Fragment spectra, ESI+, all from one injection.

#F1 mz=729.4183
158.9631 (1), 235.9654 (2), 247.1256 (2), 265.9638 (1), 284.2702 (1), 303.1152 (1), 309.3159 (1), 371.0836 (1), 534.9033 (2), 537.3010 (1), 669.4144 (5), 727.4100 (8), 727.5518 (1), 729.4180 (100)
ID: Ion formula C36H66KO12+; adduct and structure open. This ion alone may not settle the call. Retention 14.4 min.

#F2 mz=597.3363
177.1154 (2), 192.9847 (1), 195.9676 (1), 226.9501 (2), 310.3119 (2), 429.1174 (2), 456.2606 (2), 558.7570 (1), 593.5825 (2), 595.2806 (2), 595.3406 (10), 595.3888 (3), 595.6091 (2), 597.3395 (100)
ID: Tentative composition C30H54KO9+. This ion alone may not settle the call. Retention 14.4 min.

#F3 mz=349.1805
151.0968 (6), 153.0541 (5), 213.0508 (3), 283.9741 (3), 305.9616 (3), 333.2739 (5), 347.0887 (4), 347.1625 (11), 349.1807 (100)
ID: Ion formula C14H30NaO8+; adduct and structure open. This ion alone may not settle the call. Retention 14.4 min.

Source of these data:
Sample origin: Citrus sinensis
Instrument: maXis 4G
This injection: extract: ethanol (100%); material: leaf
Study: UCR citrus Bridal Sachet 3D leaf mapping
